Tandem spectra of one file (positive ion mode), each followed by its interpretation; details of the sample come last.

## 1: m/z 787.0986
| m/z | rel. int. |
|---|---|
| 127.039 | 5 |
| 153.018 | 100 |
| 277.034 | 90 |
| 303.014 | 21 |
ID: C34H27O22+; most likely C34H26O22 as [M+H]+. No structure assigned. Confidence 0.97. tR 3.2 min.
Possible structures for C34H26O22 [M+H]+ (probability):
Tellimagrandin I, O=C(OC1C(O)OC2COC(=O)c3cc(O)c(O)c(O)c3-c3c(cc(O)c(O)c3O)C(=O)OC2C1OC(=O)c1cc(O)c(O)c(O)c1)c1cc(O)c(O)c(O)c1: 0.11
O=C(OCC1OC(OC(=O)c2cc(O)c(O)c(O)c2)C(O)C2OC(=O)c3cc(O)c(O)c(O)c3-c3c(cc(O)c(O)c3O)C(=O)OC12)c1cc(O)c(O)c(O)c1: 0.04
something else: 0.85
Peak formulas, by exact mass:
277.034 = C13H9O7+
153.018 = C7H5O4+

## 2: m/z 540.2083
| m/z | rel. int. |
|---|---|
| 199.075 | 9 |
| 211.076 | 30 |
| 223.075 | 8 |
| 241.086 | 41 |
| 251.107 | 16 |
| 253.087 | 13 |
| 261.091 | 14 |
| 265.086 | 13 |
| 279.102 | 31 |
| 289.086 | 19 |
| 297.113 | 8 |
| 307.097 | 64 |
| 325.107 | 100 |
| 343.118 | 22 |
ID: C25H34NO12+; most likely C25H30O12 as [M+NH4]+. No structure assigned. Confidence 0.98. tR 3.3 min.
Peak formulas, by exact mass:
343.118 = C19H19O6+
297.113 = C18H17O4+
289.086 = C19H13O3+
279.102 = C18H15O3+
265.086 = C17H13O3+
261.091 = C18H13O2+
253.087 = C16H13O3+
251.107 = C17H15O2+
241.086 = C15H13O3+
223.075 = C15H11O2+
211.076 = C14H11O2+
199.075 = C13H11O2+

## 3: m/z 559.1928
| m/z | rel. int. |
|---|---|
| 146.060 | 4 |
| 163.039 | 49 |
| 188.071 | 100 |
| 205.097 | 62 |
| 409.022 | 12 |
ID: Tentative formulas, best first: C27H31N2O11+ (77% of fragment height). tR 3.3 min.

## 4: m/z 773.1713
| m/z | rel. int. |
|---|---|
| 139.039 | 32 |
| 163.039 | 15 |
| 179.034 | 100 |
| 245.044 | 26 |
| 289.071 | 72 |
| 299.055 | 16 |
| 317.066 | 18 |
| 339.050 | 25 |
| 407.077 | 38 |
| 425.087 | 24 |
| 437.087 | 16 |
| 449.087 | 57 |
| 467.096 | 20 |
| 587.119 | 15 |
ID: C39H33O17+; most likely C39H32O17 as [M+H]+. No structure assigned. Confidence 0.85. tR 3.4 min.
Peak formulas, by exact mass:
587.119 = C31H23O12+
467.096 = C24H19O10+
449.087 = C24H17O9+
437.087 = C23H17O9+
425.087 = C22H17O9+
407.077 = C22H15O8+
339.050 = C18H11O7+
317.066 = C16H13O7+
299.055 = C16H11O6+
289.071 = C15H13O6+
245.044 = C13H9O5+
179.034 = C9H7O4+
163.039 = C9H7O3+
139.039 = C7H7O3+

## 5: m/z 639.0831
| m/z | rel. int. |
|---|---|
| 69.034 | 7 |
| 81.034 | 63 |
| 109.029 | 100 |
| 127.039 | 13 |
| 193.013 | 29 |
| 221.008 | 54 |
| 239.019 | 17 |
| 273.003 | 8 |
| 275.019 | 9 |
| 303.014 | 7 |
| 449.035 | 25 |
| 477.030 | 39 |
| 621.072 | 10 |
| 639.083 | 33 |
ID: Tentative formulas, best first: C26H23O19+ (100% of fragment height); C19H28O22P+ (100% of fragment height). Assuming C26H23O19+: fragments: 621.072 C26H21O18+, 477.030 C20H13O14+, 449.035 C19H13O13+, 275.019 C13H7O7+, 239.019 C10H7O7+, 193.013 C9H5O5+, 109.029 C6H5O2+, 81.034 C5H5O+, 69.034 C4H5O+. Mass differences fit C6H10O5 to 477.030. tR 3.5 min.

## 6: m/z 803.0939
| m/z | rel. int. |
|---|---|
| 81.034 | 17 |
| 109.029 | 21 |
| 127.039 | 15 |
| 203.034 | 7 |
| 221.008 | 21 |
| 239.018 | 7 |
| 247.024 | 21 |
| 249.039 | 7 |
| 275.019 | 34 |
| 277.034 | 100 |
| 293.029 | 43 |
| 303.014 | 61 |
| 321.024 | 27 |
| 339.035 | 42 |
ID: C34H27O23+; most likely C34H26O23 as [M+H]+. No structure assigned. Likely class: Tannins. Confidence 0.75. tR 3.7 min.
Peak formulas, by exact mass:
339.035 = C14H11O10+
321.024 = C14H9O9+
293.029 = C13H9O8+
277.034 = C13H9O7+
275.019 = C13H7O7+
249.039 = C12H9O6+
247.024 = C12H7O6+
239.018 = C10H7O7+
203.034 = C11H7O4+
109.029 = C6H5O2+
81.034 = C5H5O+

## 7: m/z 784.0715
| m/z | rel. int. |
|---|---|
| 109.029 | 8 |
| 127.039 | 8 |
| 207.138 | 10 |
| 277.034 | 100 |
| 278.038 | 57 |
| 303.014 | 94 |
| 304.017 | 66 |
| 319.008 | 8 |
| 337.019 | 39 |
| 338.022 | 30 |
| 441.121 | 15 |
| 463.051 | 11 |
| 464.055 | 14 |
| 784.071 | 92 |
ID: Composition C34H23O22+; not identified further. The selected precursor is its M+1 isotope peak. Confidence 0.93. tR 3.9 min.

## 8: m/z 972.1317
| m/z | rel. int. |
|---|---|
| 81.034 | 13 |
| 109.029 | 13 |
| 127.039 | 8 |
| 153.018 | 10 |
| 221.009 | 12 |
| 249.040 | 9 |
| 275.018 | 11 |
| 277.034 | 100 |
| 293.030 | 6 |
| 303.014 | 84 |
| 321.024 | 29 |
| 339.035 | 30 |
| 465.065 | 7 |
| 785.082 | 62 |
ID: [M+NH4]+ of C41H30O27; a weak lead is O=C(O)CC1C(=O)Oc2c(O)c(O)cc3c2C1C(O)C(=O)OC1C2COC(=O)c4cc(O)c(O)c(O)c4-c4c(cc(O)c(O)c4O)C(=O)OC1C(OC3=O)C(OC(=O)c1cc(O)c(O)c(O)c1)O2 or something close to it. Confidence 0.53. tR 4.0 min.
Possible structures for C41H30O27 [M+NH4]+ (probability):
Chebulagic acid, O=C(O)CC1C(=O)OC2C3COC(=O)c4cc(O)c(O)c(O)c4-c4c(cc(O)c(O)c4O)C(=O)OC2C(OC(=O)c2cc(O)c(O)c4c2C1C(O)C(=O)O4)C(OC(=O)c1cc(O)c(O)c(O)c1)O3: 0.30
O=COCC1C(=O)OC2C3COC(=O)c4cc(O)c(O)c(O)c4-c4c(cc(O)c(O)c4O)C(=O)OC2C(OC(=O)c2cc(O)c(O)c4c2C1C(O)C(=O)O4)C(OC(=O)c1cc(O)c(O)c(O)c1)O3: 0.07
O=C(O)CC1C(=O)OC2C3COC(=O)c4cc(c(O)c(O)c4O)-c4c(cc(O)c(O)c4O)C(=O)OC2C(OC(=O)c2cc(O)c(O)c4c2C1C(O)C(=O)O4)C(OC(=O)c1cc(O)c(O)c(O)c1)O3: 0.07
O=C(O)CC1C(=O)OC2C3COC(=O)c4cc(O)c(O)c(O)c4-c4c(cc(O)c(O)c4O)C(=O)OC2C(OC(=O)c2cc(O)c(O)c4c2C1C(C(=O)O)O4)C(OC(=O)c1cc(O)c(O)c(O)c1)O3: 0.07
O=C(O)CC1C(=O)Oc2c(O)c(O)cc3c2C1C(O)C(=O)OC1C2COC(=O)c4cc(O)c(O)c(O)c4-c4c(cc(O)c(O)c4O)C(=O)OC1C(OC3=O)C(OC(=O)c1cc(O)c(O)c(O)c1)O2: 0.07
something else: 0.42
Peak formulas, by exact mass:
785.082 = C34H25O22+
465.065 = C20H17O13+
339.035 = C14H11O10+
321.024 = C14H9O9+
293.030 = C13H9O8+
277.034 = C13H9O7+
275.018 = C13H7O7+
249.040 = C12H9O6+
153.018 = C7H5O4+
109.029 = C6H5O2+
81.034 = C5H5O+

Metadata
Sample origin: Carpinus betulus
MS platform: Orbitrap Fusion
Study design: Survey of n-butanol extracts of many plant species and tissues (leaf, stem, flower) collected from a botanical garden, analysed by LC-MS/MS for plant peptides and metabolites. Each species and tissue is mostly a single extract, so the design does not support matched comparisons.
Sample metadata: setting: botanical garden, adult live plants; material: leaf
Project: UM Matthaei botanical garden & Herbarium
